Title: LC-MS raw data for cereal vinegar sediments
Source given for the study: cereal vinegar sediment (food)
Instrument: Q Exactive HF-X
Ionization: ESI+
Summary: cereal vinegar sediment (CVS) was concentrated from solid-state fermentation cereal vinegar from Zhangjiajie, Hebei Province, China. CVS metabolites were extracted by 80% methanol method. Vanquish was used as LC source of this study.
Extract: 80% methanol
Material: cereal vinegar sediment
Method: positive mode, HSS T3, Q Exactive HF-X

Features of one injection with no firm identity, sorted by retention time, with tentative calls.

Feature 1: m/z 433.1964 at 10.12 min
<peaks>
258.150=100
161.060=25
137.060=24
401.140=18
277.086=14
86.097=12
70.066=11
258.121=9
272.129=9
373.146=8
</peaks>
Tentative formulas, best first: C22H29N2O7+, score 0.59. If right, neutral C22H28N2O7, [M+H]+. If C22H29N2O7+: peaks explained: 272.129 C16H18NO3+, 258.150 C16H20NO2+, 161.060 C10H9O2+, 137.060 C8H9O2+, 86.097 C5H12N+, 70.066 C4H8N+.

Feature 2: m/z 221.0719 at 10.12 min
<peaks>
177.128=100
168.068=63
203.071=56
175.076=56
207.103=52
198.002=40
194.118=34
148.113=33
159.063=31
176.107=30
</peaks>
Unassigned.

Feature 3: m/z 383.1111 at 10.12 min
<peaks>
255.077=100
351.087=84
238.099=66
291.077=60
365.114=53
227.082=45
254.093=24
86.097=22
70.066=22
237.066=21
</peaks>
Mass differences fit CH4O to 351.087. Low-mass fragments fit 86.097 C5H12N+, 70.066 C4H8N+.

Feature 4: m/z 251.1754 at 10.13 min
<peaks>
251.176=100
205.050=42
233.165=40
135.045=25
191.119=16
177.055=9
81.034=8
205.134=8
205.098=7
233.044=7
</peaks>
Best ion formula, uncertain: C14H23N2O2+. The call may need more than this one scan.
Assigned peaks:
- m/z 81.034 C5H5O+
- m/z 135.045 C8H7O2+
- m/z 191.119 C11H15N2O+ (loss of C3H8O)
- m/z 205.134 C12H17N2O+ (loss of C2H6O)
- m/z 233.165 C14H21N2O+ (loss of H2O)
- m/z 251.176 precursor

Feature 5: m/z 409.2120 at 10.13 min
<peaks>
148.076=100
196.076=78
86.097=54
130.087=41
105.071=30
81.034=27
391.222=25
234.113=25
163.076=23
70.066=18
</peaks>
Tentative formulas, best first: C24H29N2O4+, score 0.73. If right, neutral C24H28N2O4, [M+H]+. If C24H29N2O4+: fragment formulas: 234.113 C13H16NO3+, 196.076 C13H10NO+, 163.076 C10H11O2+, 148.076 C9H10NO+, 130.087 C6H12NO2+, 105.071 C8H9+, 86.097 C5H12N+, 81.034 C5H5O+, 70.066 C4H8N+.

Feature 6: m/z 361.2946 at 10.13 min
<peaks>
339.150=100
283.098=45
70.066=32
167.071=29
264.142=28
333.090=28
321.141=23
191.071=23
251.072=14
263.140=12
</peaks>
Low-mass fragments fit 70.066 C4H8N+.

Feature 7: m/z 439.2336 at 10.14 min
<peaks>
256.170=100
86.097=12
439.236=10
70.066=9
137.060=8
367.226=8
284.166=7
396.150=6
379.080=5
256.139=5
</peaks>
Low-mass fragments fit 86.097 C5H12N+, 70.066 C4H8N+.

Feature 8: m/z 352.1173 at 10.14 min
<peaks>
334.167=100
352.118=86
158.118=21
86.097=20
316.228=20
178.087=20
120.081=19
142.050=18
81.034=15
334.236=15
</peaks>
Low-mass fragments fit 158.118 C8H16NO2+, 142.050 C6H8NO3+, 120.081 C8H10N+, 86.097 C5H12N+, 81.034 C5H5O+.

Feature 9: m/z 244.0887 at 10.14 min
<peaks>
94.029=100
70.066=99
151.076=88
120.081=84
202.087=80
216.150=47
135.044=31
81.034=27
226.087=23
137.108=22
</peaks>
No annotation.

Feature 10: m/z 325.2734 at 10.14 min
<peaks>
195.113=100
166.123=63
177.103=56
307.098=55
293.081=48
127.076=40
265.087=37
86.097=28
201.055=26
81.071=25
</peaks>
Low-mass fragments fit 127.076 C7H11O2+, 86.097 C5H12N+, 81.071 C6H9+.

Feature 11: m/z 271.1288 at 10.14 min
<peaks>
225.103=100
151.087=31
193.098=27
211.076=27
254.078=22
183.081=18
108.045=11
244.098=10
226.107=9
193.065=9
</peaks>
Best ion formula, uncertain: C12H19N2O5+. This ion alone may not settle the call.

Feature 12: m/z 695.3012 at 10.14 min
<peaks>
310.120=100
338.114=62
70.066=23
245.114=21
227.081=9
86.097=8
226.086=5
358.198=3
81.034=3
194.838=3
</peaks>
Low-mass fragments fit 86.097 C5H12N+, 70.066 C4H8N+.

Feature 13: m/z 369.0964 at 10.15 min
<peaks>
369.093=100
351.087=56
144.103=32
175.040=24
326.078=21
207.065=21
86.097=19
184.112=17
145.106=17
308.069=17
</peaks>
Mass differences fit H2O to 351.087. Low-mass fragments fit 144.103 C7H14NO2+, 86.097 C5H12N+.

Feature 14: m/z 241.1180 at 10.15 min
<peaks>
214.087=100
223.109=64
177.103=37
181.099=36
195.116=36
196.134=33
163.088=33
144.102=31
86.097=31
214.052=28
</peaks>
C11H17N2O4+; most likely C11H16N2O4 as [M+H]+. No structure assigned.
Assigned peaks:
- m/z 86.097 C5H12N+
- m/z 144.102 C7H14NO2+ (loss of C4H3NO2)
- m/z 163.088 C9H11N2O+ (loss of C2H6O3)
- m/z 177.103 C10H13N2O+ (loss of CH2O2 + H2O)
- m/z 181.099 C9H13N2O2+ (loss of C2H4O2)
- m/z 223.109 C11H15N2O3+ (loss of H2O)

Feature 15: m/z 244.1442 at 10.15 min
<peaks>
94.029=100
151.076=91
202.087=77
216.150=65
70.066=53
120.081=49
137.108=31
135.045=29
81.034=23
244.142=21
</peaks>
Mass differences fit CO to 216.150. Low-mass fragments fit 137.108 C8H13N2+, 120.081 C8H10N+, 94.029 C5H4NO+, 81.034 C5H5O+, 70.066 C4H8N+.

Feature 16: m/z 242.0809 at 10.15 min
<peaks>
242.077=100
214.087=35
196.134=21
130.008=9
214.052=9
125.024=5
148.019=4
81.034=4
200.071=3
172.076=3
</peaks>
Mass differences fit CO to 214.087, C2H4 to 214.052. Low-mass fragments fit 125.024 C6H5O3+, 81.034 C5H5O+.

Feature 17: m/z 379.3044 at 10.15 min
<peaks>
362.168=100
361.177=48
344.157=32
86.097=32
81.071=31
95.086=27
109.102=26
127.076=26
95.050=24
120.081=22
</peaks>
Low-mass fragments fit 127.076 C7H11O2+, 120.081 C8H10N+, 109.102 C8H13+, 95.086 C7H11+, 95.050 C6H7O+, 86.097 C5H12N+, 81.071 C6H9+.

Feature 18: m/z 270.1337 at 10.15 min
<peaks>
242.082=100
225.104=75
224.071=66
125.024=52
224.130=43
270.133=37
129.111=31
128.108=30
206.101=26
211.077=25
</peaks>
C13H20NO5+; most likely C13H19NO5 as [M+H]+. No structure assigned.

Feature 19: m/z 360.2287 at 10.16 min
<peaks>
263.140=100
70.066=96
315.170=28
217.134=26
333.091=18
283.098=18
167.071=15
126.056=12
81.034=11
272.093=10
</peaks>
Reads as metal adduct ion.

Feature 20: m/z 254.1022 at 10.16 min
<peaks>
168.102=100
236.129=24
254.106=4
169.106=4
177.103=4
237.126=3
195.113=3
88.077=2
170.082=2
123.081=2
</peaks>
Best ion formula, uncertain: C12H16NO5+. This ion alone may not settle the call.
Assigned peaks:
- m/z 168.102 C9H14NO2+ (loss of C3H2O3)
- m/z 254.106 precursor

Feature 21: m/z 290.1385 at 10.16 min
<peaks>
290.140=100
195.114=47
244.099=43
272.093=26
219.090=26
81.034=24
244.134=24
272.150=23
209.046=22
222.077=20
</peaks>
C16H20NO4+; most likely C16H19NO4 as [M+H]+. No structure assigned.
Assigned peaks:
- m/z 81.034 C5H5O+
- m/z 219.090 C12H13NO3+•
- m/z 222.077 C11H12NO4+ (loss of C5H8)
- m/z 244.099 C14H14NO3+ (loss of C2H6O)
- m/z 244.134 C15H18NO2+ (loss of CH2O2)
- m/z 290.140 precursor

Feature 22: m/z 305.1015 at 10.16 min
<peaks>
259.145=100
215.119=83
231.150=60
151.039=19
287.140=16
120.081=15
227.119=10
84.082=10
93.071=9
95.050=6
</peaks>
Low-mass fragments fit 120.081 C8H10N+, 93.071 C7H9+, 84.082 C5H10N+.

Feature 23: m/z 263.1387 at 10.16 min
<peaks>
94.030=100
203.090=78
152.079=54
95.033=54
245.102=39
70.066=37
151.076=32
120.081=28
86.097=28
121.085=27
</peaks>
Best ion formula, uncertain: C14H19N2O3+.

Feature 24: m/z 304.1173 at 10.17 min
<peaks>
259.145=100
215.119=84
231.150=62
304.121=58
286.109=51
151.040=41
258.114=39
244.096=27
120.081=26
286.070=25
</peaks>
Likely calcium adduct ion: CaC10H22N3O5+.

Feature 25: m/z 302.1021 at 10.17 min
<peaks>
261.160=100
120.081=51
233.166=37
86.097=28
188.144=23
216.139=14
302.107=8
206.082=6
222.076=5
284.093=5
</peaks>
Best ion formula, uncertain: C16H16NO5+. Much of the strong signal is not assigned to this ion.

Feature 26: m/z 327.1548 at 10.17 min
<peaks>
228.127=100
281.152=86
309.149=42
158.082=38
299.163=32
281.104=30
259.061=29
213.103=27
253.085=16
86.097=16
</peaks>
Best ion formula, uncertain: C15H23N2O6+. This scan alone may not settle the call.
Assigned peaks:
- m/z 86.097 C5H12N+
- m/z 158.082 C7H12NO3+
- m/z 213.103 C13H13N2O+
- m/z 228.127 C14H16N2O+•
- m/z 281.104 C14H17O6+ (loss of CH6N2)
- m/z 281.152 C14H21N2O4+ (loss of CH2O2)
- m/z 299.163 C14H23N2O5+ (loss of CO)

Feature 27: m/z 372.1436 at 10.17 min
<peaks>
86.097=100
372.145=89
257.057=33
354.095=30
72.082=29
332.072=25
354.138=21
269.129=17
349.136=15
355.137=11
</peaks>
Best ion formula, uncertain: C20H22NO6+. This ion alone may not settle the call.

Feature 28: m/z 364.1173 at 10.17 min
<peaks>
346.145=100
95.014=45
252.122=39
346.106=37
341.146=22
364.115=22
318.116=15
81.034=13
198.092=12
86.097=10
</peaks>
Low-mass fragments fit 95.014 C5H3O2+, 86.097 C5H12N+, 81.034 C5H5O+.

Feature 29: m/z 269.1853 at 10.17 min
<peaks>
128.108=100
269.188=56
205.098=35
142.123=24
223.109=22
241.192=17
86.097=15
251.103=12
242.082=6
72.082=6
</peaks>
Best ion formula, uncertain: C14H25N2O3+.
Assigned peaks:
- m/z 72.082 C4H10N+
- m/z 86.097 C5H12N+
- m/z 128.108 C7H14NO+
- m/z 142.123 C8H16NO+
- m/z 241.192 C13H25N2O2+ (loss of CO)
- m/z 269.188 precursor

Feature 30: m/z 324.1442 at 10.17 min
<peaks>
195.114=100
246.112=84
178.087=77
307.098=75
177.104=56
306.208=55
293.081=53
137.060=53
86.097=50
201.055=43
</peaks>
Mass differences fit C6H10O4 to 178.087. Low-mass fragments fit 86.097 C5H12N+.
